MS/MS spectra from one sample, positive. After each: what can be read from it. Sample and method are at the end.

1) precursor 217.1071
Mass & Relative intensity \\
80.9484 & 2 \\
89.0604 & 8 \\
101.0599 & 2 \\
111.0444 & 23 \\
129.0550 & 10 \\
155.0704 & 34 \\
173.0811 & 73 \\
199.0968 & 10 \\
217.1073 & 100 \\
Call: Neutral losses: H2O to 199.0968. Ion formula probably C10H17O5+. A better scan would help confirm this. Estimated probability 0.53. Retention 1516 s.
Possible structures for C10H16O5 [M+H]+ (probability): Lactone G (AA-DEG), O=C1CCCCC(=O)OCCOCCO1 0.28; other 0.72

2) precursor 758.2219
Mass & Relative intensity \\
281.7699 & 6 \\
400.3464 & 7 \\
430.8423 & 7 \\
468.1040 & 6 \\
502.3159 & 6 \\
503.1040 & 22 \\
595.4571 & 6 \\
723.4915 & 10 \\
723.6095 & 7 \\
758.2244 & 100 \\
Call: Reads as siloxane background ion. A better scan would help confirm this. Estimated probability 0.93. Retention 1460 s.

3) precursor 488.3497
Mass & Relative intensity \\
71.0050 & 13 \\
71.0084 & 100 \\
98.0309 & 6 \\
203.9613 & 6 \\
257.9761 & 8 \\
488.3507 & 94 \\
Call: Ion formula probably C26H51NO5P+. A better scan would help confirm this. Retention 1455 s.

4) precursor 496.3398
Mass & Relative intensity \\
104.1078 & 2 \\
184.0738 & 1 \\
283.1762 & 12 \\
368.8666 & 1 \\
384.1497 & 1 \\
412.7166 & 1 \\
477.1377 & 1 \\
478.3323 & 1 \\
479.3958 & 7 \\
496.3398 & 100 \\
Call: Ion formula probably C24H51NO7P+. A better scan would help confirm this. Retention 1560 s.

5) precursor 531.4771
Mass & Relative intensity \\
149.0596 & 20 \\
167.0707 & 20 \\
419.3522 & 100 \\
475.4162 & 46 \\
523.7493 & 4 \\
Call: Assigned ions: 475.4162 C31H55O3+, 419.3522 C27H47O3+, 167.0707 C9H11O3+, 149.0596 C9H9O2+. Likely Irganox 1076, CCCCCCCCCCCCCCCCCCOC(=O)CCc1cc(C(C)(C)C)c(O)c(C(C)(C)C)c1 or a close isomer (C35H62O3, [M+H]+). Likely class: Fatty Acyls. Estimated probability 0.88. Retention 1438 s.
Possible structures for C35H62O3 [M+H]+ (probability): Irganox 1076, CCCCCCCCCCCCCCCCCCOC(=O)CCc1cc(C(C)(C)C)c(O)c(C(C)(C)C)c1 0.37; other 0.63

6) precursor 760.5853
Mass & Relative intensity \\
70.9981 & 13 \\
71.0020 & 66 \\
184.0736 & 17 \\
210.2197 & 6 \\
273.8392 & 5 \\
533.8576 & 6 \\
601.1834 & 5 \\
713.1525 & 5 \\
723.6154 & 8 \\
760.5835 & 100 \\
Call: Ion formula probably C42H83NO8P+. A better scan would help confirm this. Retention 1588 s.

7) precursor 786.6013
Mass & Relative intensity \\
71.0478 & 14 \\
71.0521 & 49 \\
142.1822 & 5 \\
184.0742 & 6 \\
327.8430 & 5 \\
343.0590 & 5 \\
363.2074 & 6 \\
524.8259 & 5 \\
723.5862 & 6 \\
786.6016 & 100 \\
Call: Ion formula probably C44H85NO8P+. A better scan would help confirm this. Retention 1473 s.

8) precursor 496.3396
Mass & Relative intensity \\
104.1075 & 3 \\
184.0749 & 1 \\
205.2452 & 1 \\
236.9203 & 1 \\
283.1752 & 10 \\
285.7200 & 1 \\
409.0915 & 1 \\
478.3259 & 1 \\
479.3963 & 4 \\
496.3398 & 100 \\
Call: Neutral losses: H2O to 478.3259. Ion formula probably C24H51NO7P+. A better scan would help confirm this. Retention 1499 s.

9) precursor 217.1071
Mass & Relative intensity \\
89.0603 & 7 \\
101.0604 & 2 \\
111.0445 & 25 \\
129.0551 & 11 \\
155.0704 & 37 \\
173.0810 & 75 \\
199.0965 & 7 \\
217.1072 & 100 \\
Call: Tentative formulas, best first: C10H17O5+ (score 0.67, explains 86%). Top candidate: [M+H]+ of C10H16O5. Assuming C10H17O5+: fragments: 199.0965 C10H15O4+, 173.0810 C8H13O4+, 155.0704 C8H11O3+, 129.0551 C6H9O3+, 111.0445 C6H7O2+, 89.0603 C4H9O2+. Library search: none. Retention 1450 s.

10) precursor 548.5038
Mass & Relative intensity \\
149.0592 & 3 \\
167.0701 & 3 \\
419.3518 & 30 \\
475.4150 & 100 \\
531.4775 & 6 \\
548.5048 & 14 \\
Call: Main product ions: 475.4150 C31H55O3+, 419.3518 C27H47O3+. Likely Irganox 1076, CCCCCCCCCCCCCCCCCCOC(=O)CCc1cc(C(C)(C)C)c(O)c(C(C)(C)C)c1 or a close isomer (C35H62O3, [M+NH4]+). Likely class: Fatty Acyls. Estimated probability 0.76. Retention 1453 s.
Possible structures for C35H62O3 [M+NH4]+ (probability): Irganox 1076, CCCCCCCCCCCCCCCCCCOC(=O)CCc1cc(C(C)(C)C)c(O)c(C(C)(C)C)c1 0.76; octadecyl 3-(2,3-ditert-butyl-4-hydroxyphenyl)propanoate, CCCCCCCCCCCCCCCCCCOC(=O)CCc1ccc(O)c(C(C)(C)C)c1C(C)(C)C 0.03; other 0.21

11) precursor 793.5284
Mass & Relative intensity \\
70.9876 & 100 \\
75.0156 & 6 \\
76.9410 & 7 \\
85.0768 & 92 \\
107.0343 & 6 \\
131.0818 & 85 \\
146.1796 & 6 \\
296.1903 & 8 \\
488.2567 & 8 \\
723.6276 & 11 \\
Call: By mass alone: 131.0818 C5H11N2O2+, 85.0768 C4H9N2+. No confident formula. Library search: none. Retention 1587 s.

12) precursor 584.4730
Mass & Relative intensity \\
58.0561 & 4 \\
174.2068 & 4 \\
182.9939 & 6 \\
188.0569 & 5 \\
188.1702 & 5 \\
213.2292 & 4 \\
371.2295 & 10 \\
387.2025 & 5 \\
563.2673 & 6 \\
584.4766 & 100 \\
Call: Ion formula probably C30H66NO9+. A better scan would help confirm this. Retention 1510 s.

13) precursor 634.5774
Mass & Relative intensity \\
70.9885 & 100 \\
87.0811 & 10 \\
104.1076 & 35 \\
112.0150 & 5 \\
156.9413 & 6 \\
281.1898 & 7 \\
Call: By mass alone: 104.1076 C5H14NO+, 87.0811 C5H11O+. Commonly read as 104.1076 (choline), though other structures fit. No confident formula. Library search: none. Retention 1536 s.

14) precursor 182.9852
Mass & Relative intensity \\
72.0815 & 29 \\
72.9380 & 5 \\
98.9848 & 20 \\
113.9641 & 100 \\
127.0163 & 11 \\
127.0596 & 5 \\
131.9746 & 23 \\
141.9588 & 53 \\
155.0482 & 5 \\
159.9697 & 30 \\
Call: Reads as iron adduct ion (FeC5H7N2O2+). Estimated probability 0.82. Retention 1499 s.

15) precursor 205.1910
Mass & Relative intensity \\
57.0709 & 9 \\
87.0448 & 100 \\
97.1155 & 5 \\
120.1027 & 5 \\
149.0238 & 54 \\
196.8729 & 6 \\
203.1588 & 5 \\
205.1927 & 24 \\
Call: By mass alone: 120.1027 C5H14NO2+. No confident formula. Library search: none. Retention 1543 s.

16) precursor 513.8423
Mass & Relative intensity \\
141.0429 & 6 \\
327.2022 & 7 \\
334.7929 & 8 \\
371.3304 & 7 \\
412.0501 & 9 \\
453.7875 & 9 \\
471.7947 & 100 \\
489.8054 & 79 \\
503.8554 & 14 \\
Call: Reads as inorganic or metal-containing ion. Estimated probability 0.80. Retention 1443 s.

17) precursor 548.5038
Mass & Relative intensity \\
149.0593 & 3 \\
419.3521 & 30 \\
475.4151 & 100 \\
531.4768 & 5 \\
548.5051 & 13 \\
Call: Assigned ions: 531.4768 C35H63O3+, 475.4151 C31H55O3+, 419.3521 C27H47O3+. Likely Irganox 1076, CCCCCCCCCCCCCCCCCCOC(=O)CCc1cc(C(C)(C)C)c(O)c(C(C)(C)C)c1 or a close isomer (C35H62O3, [M+NH4]+). Likely class: Fatty Acyls. Estimated probability 0.75. Retention 1520 s.
Possible structures for C35H62O3 [M+NH4]+ (probability): Irganox 1076, CCCCCCCCCCCCCCCCCCOC(=O)CCc1cc(C(C)(C)C)c(O)c(C(C)(C)C)c1 0.75; octadecyl 3-(2,3-ditert-butyl-4-hydroxyphenyl)propanoate, CCCCCCCCCCCCCCCCCCOC(=O)CCc1ccc(O)c(C(C)(C)C)c1C(C)(C)C 0.03; other 0.22

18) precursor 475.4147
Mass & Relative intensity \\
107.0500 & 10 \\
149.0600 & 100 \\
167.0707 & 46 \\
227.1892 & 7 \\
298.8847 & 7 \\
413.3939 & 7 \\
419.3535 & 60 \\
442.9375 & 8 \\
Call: Tentatively octadecyl 3-(3-tert-butyl-4-hydroxyphenyl)propanoate, CCCCCCCCCCCCCCCCCCOC(=O)CCc1ccc(O)c(C(C)(C)C)c1 or a related isomer (C31H54O3, [M+H]+). Likely class: Fatty Acyls. Estimated probability 0.52. Retention 1571 s.
Possible structures for C31H54O3 [M+H]+ (probability): octadecyl 3-(3-tert-butyl-4-hydroxyphenyl)propanoate, CCCCCCCCCCCCCCCCCCOC(=O)CCc1ccc(O)c(C(C)(C)C)c1 0.34; tetradecyl 3-(3,5-ditert-butyl-4-hydroxyphenyl)propanoate, CCCCCCCCCCCCCCOC(=O)CCc1cc(C(C)(C)C)c(O)c(C(C)(C)C)c1 0.06; octadecan-2-yl 3-(3-tert-butyl-4-hydroxyphenyl)propanoate, CCCCCCCCCCCCCCCCC(C)OC(=O)CCc1ccc(O)c(C(C)(C)C)c1 0.04; octadecyl 3-(2-tert-butyl-4-hydroxyphenyl)propanoate, CCCCCCCCCCCCCCCCCCOC(=O)CCc1ccc(O)cc1C(C)(C)C 0.04; other 0.52

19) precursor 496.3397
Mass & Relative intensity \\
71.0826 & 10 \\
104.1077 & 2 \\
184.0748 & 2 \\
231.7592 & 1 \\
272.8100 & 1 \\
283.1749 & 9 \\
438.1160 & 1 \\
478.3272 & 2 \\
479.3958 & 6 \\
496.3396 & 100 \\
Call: Neutral losses: H2O to 478.3272. Ion formula probably C24H51NO7P+. A better scan would help confirm this. Retention 1464 s.

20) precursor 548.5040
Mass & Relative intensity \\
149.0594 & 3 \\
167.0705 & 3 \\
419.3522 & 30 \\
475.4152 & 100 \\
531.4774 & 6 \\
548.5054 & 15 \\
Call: Fragments: 475.4152 C31H55O3+, 419.3522 C27H47O3+. Likely Irganox 1076, CCCCCCCCCCCCCCCCCCOC(=O)CCc1cc(C(C)(C)C)c(O)c(C(C)(C)C)c1 or a close isomer (C35H62O3, [M+NH4]+). Likely class: Fatty Acyls. Estimated probability 0.75. Retention 1548 s.
Possible structures for C35H62O3 [M+NH4]+ (probability): Irganox 1076, CCCCCCCCCCCCCCCCCCOC(=O)CCc1cc(C(C)(C)C)c(O)c(C(C)(C)C)c1 0.75; octadecyl 3-(2,3-ditert-butyl-4-hydroxyphenyl)propanoate, CCCCCCCCCCCCCCCCCCOC(=O)CCc1ccc(O)c(C(C)(C)C)c1C(C)(C)C 0.03; other 0.22

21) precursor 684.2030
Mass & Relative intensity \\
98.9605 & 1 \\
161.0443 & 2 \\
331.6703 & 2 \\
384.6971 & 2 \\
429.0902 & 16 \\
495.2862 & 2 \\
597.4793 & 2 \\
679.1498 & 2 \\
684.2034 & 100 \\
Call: Reads as siloxane background ion. A better scan would help confirm this. Estimated probability 0.93. Retention 1460 s.

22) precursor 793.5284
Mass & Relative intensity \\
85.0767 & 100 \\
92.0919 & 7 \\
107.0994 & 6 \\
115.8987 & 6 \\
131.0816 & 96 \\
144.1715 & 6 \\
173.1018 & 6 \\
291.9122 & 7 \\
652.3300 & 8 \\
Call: By mass alone: 131.0816 C5H11N2O2+, 85.0767 C4H9N2+. No confident formula. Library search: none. Retention 1540 s.

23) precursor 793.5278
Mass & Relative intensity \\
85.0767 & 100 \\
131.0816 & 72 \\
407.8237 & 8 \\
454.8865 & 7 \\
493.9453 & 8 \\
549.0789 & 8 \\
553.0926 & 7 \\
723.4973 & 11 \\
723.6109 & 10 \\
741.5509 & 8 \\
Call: By mass alone: 131.0816 C5H11N2O2+, 85.0767 C4H9N2+. No confident formula. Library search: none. Retention 1477 s.

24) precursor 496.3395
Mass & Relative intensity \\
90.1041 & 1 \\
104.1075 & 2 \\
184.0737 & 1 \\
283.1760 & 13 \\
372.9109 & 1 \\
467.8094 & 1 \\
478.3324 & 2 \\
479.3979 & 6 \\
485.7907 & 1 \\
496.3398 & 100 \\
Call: Ion formula probably C24H51NO7P+. A better scan would help confirm this. Retention 1590 s.

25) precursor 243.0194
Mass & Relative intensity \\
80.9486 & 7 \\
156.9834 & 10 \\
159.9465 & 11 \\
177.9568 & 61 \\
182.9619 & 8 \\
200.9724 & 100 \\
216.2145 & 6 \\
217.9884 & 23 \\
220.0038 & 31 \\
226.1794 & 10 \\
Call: Reads as inorganic or metal-containing ion. Estimated probability 0.80. Retention 1586 s.

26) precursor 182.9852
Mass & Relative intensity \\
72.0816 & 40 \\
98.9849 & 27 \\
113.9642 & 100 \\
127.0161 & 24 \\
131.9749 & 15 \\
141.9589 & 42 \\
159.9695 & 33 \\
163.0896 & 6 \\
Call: Reads as iron adduct ion (FeC5H7N2O2+). Estimated probability 0.82. Retention 1537 s.

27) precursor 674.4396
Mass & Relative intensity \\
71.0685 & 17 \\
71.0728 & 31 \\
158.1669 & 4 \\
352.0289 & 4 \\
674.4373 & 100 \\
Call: Ion formula probably C35H65NO9P+. Likely class: Glycerophospholipids. A better scan would help confirm this. Estimated probability 0.81. Retention 1594 s.

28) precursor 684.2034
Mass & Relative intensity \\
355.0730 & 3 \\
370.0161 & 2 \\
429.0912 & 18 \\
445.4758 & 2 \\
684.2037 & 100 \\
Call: Reads as siloxane background ion. A better scan would help confirm this. Estimated probability 0.93. Retention 1438 s.

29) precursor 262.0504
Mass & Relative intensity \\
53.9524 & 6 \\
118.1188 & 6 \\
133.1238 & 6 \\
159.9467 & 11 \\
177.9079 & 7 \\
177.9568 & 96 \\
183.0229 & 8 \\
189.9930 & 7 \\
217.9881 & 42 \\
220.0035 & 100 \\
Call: Reads as inorganic or metal-containing ion. Estimated probability 0.80. Retention 1586 s.

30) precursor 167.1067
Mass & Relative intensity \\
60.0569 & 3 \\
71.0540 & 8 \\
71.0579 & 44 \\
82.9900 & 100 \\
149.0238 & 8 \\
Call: Ion formula probably C10H15O2+. A better scan would help confirm this. Much of the strong signal is not assigned to this ion. Retention 1533 s.

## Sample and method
Acquired on: Q Exactive
Preparation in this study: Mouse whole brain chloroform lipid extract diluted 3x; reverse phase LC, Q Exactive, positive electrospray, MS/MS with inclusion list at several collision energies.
Run type: standard
Material: lipid standard mix
Title: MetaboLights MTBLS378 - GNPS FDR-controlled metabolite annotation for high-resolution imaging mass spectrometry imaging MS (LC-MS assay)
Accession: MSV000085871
